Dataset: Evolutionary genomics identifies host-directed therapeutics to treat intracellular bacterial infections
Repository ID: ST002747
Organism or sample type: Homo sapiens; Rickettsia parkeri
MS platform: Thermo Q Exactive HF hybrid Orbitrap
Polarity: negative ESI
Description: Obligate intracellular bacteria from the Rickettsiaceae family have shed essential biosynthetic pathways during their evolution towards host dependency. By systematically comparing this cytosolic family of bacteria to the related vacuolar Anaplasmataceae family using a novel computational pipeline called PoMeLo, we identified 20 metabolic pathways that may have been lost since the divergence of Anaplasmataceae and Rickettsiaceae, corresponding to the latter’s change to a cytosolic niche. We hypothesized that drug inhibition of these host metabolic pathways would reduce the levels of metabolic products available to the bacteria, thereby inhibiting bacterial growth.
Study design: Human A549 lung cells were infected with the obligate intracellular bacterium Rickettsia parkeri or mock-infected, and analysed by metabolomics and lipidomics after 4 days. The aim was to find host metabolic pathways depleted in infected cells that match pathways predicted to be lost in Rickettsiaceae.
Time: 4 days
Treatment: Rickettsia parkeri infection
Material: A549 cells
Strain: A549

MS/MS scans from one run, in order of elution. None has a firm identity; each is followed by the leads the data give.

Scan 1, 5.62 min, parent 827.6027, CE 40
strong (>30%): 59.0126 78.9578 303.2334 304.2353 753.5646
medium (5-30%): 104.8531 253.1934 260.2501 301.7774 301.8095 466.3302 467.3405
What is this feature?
Composition C46H85NO9P-; not identified further. What was isolated is the M+1 isotope of that ion.

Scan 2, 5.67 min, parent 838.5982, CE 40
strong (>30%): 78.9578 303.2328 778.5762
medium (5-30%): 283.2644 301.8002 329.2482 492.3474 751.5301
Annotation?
Probably PC O-38:5, C46H84NO7P, as [M+HCOO]-.
Peak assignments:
- 283.2644 = C18H35O2-
- 303.2328 = C20H31O2-
- 329.2482 = C22H33O2-
- 751.5301 = C46H74NO5P-•
- 778.5762 = C45H81NO7P- (C2H4O2 lost)

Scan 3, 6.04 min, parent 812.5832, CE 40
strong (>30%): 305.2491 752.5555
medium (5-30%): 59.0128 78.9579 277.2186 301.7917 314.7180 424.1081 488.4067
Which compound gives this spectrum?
Tentatively the lipid PC O-36:4 (C44H82NO7P, [M+HCOO]-).

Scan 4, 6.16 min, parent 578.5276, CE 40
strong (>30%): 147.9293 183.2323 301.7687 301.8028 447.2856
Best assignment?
Reads as inorganic or metal-containing ion.

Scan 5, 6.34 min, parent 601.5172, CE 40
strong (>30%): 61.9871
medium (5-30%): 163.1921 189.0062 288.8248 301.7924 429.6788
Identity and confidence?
Reads as inorganic or metal-containing ion.

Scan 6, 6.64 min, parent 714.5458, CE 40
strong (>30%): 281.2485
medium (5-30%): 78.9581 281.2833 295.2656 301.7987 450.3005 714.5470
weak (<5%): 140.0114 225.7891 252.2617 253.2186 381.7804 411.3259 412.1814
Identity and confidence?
Ion C40H77NO7P-, likely [M-H]- of C40H78NO7P; structure open. Class: Glycerophospholipids. A better scan would help confirm this.
Peak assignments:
- 78.9581 = O3P-
- 281.2485 = C18H33O2-
- 714.5470 = precursor

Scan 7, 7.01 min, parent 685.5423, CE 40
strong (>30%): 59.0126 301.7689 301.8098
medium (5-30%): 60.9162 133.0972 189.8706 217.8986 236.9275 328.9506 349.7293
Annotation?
Reads as inorganic or metal-containing ion.

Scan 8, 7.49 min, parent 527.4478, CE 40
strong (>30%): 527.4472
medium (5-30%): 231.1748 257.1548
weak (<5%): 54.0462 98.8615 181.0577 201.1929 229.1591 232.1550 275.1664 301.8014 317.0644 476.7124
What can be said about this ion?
Best ion formula, uncertain: C35H59O3-. A better scan would help confirm this.
Peak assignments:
- 229.1591 = C16H21O-
- 231.1748 = C16H23O-
- 257.1548 = C17H21O2-
- 527.4472 = precursor
Candidates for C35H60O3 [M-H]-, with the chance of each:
- CCCCCCCCCCCCCCCCCCOC(=O)C=Cc1cc(C(C)(C)C)cc(C(C)(C)C)c1O: 0.18
- CCCCCCCCCCCCCCCCCCOC(=O)C=Cc1cc(C(C)(C)C)c(O)c(C(C)(C)C)c1: 0.07
- CCCCCCCCCCCCCCCCCCOC(=O)CCc1cc(C(C)(C)C)c(O)c2c1CCCC2: 0.03
- CCCCCCCCCCCCCCCC(CC)OC(=O)C=Cc1cc(C(C)(C)C)c(O)c(C(C)(C)C)c1: 0.03
- not listed: 0.69
